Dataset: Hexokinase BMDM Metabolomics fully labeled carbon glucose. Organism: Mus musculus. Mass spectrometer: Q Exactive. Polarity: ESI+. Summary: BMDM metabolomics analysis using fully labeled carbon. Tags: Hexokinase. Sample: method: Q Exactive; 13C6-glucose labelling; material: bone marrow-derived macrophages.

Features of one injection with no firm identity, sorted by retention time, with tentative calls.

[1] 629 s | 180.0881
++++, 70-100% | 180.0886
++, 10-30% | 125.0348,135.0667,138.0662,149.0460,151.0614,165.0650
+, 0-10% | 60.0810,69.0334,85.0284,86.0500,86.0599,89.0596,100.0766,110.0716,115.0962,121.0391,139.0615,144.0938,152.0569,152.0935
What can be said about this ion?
Likely formula C7H9N5O ([M+H]+, ion C7H10N5O+). Confidence 0.79.
Fragment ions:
69.0334 C4H5O+ (loss of C3H5N5)
86.0599 C4H8NO+ (loss of C3H2N4)
110.0716 C5H8N3+ (loss of C2H2N2O)
121.0391 C6H5N2O+ (loss of CH5N3)
135.0667 C6H7N4+ (loss of CH3NO)
138.0662 C6H8N3O+ (loss of CH2N2)
139.0615 C5H7N4O+ (loss of C2H3N)
149.0460 C6H5N4O+ (loss of CH5N)
151.0614 C6H7N4O+ (loss of CH3N)
152.0569 C5H6N5O+ (loss of C2H4)
152.0935 C6H10N5+ (loss of CO)
165.0650 C6H7N5O+•
180.0886 precursor

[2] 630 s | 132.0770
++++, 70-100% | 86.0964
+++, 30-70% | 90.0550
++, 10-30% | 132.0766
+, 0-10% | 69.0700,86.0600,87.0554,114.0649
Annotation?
Composition C4H10N3O2+; not identified further. Much of the strong signal is not assigned to this ion.

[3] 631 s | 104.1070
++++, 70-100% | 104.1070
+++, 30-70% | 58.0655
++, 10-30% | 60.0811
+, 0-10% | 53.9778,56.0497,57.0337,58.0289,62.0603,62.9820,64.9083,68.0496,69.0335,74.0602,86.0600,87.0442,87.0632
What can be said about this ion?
Tentatively Choline, C[N+](C)(C)CCO (C5H14NO, [M]+). Confidence 0.55.
Possible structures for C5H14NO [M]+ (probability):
Choline, C[N+](C)(C)CCO: 0.55
something else: 0.45
Fragment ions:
56.0497 C3H6N+ (loss of C2H8O)
58.0655 C3H8N+ (loss of C2H6O)
60.0811 C3H10N+ (loss of C2H4O)
104.1070 precursor

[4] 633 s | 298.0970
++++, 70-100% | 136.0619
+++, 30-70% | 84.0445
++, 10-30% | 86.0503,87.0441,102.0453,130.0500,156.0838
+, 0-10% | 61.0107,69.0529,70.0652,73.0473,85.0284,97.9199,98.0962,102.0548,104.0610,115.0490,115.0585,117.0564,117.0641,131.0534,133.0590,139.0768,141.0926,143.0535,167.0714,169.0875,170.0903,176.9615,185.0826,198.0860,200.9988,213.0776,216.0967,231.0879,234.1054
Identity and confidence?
Best ion formula, uncertain: C11H16N5O3S+. Confidence 0.66.
Fragment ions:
61.0107 C2H5S+
84.0445 C4H6NO+
85.0284 C4H5O2+
87.0441 C4H7O2+
98.0962 C6H12N+
102.0548 C4H8NO2+ (loss of C7H8N4OS)
115.0585 C6H11S+ (loss of C5H5N5O3)
130.0500 C5H8NO3+ (loss of C6H8N4S)
131.0534 C6H11OS+ (loss of C5H5N5O2)
136.0619 C5H6N5+ (loss of C6H10O3S)
156.0838 C8H14NS+ (loss of C3H2N4O3)
185.0826 C10H9N4+ (loss of CH7NO3S)
213.0776 C11H9N4O+ (loss of H7NO2S)
231.0879 C11H11N4O2+ (loss of H5NOS)

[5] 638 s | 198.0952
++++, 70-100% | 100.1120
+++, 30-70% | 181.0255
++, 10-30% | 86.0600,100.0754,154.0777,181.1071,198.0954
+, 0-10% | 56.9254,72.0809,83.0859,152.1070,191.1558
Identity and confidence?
Fragments with one fitting formula: 152.1070 C9H14NO+, 100.1120 C6H14N+, 100.0754 C5H10NO+, 86.0600 C4H8NO+, 83.0859 C6H11+, 72.0809 C4H10N+.

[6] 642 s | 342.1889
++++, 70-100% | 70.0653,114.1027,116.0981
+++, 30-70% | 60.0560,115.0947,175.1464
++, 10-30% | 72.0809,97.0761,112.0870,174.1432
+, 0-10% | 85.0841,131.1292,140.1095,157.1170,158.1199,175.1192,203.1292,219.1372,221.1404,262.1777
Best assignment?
Fragments with one fitting formula: 131.1292 C5H15N4+, 114.1027 C5H12N3+, 112.0870 C5H10N3+, 97.0761 C5H9N2+, 72.0809 C4H10N+, 70.0653 C4H8N+.

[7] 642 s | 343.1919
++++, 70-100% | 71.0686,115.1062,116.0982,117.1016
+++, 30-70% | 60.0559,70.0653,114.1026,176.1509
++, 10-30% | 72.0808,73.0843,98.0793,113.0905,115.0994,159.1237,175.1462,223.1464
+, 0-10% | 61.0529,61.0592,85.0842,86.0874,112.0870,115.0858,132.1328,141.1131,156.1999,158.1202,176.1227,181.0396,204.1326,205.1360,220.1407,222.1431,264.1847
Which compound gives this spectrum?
Fragments with one fitting formula: 159.1237 C6H15N4O+, 141.1131 C6H13N4+, 114.1026 C5H12N3+, 112.0870 C5H10N3+, 72.0808 C4H10N+, 70.0653 C4H8N+.

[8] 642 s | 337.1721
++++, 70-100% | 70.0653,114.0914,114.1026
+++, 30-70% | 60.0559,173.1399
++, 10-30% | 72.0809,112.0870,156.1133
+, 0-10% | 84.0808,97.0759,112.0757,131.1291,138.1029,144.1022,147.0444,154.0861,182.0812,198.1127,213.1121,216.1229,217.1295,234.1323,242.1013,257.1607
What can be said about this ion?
Best ion formula, uncertain: C12H25N4O7+. Confidence 0.64.
Fragment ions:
70.0653 C4H8N+
72.0809 C4H10N+
84.0808 C5H10N+
97.0759 C5H9N2+
112.0870 C5H10N3+
114.0914 C6H12NO+
114.1026 C5H12N3+
131.1291 C5H15N4+
138.1029 C7H12N3+ (loss of C5H13NO7)
156.1133 C7H14N3O+ (loss of C5H11NO6)
173.1399 C7H17N4O+ (loss of C5H8O6)
198.1127 C10H16NO3+ (loss of C2H9N3O4)
216.1229 C10H18NO4+ (loss of C2H7N3O3)

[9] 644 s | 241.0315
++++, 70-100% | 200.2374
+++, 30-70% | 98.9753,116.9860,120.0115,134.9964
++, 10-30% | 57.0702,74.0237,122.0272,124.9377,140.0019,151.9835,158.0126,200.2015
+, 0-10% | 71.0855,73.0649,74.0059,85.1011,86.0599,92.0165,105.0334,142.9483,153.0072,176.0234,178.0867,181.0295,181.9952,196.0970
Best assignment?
Composition C6H13N2O4S2+; not identified further. Much of the strong signal is not assigned to this ion.

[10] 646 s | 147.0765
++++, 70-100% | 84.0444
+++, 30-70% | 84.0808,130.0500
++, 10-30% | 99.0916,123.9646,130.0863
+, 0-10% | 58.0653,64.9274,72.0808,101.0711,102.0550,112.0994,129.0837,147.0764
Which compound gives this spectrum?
Likely Glutamine, NC(=O)CCC(N)C(=O)O (C5H10N2O3, [M+H]+). Confidence 0.71.
Possible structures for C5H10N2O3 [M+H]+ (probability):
Glutamine, NC(=O)CCC(N)C(=O)O: 0.71
something else: 0.29
Fragment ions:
84.0444 C4H6NO+ (loss of CH5NO2)
101.0711 C4H9N2O+ (loss of CH2O2)
130.0500 C5H8NO3+ (loss of NH3)
147.0764 precursor

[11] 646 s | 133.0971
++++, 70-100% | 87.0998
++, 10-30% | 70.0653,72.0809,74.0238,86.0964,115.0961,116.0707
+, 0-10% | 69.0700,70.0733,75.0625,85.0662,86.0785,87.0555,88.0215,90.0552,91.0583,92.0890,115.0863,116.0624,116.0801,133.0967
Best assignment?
Likely formula C5H12N2O2 ([M+H]+, ion C5H13N2O2+). Much of the strong signal is not assigned to this ion.

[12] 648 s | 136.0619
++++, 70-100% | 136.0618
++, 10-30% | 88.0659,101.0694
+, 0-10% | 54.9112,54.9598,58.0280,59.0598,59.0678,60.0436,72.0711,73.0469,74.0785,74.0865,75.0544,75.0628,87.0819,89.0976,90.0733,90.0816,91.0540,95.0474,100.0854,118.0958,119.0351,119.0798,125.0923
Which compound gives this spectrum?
Best ion formula, uncertain: C5H6N5+.

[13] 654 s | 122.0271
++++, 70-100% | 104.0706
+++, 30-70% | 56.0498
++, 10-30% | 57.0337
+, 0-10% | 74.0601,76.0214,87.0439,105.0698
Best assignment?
Composition C3H8NO2S+; not identified further. May be an in-source fragment.

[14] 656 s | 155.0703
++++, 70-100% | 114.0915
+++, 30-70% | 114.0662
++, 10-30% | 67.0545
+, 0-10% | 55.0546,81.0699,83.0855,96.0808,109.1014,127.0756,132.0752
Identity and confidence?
Best ion formula, uncertain: C8H11O3+. This spectrum alone may not be enough to confirm it. Much of the strong signal is not assigned to this ion.

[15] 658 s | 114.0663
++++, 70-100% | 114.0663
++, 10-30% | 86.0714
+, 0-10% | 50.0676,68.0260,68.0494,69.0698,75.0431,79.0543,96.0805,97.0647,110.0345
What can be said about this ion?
Composition C4H8N3O+; not identified further. A better scan would help confirm this.

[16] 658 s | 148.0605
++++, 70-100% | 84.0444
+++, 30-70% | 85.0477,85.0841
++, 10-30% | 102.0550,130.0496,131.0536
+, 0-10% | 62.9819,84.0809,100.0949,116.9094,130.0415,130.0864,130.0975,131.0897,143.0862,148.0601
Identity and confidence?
Tentatively glutamic acid, NC(CCC(=O)O)C(=O)O (C5H9NO4, [M+H]+). Confidence 0.55.
Possible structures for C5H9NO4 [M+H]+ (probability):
glutamic acid, NC(CCC(=O)O)C(=O)O: 0.55
something else: 0.45
Fragment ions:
84.0444 C4H6NO+ (loss of CH2O2 + H2O)
102.0550 C4H8NO2+ (loss of CH2O2)
130.0496 C5H8NO3+ (loss of H2O)
148.0601 precursor
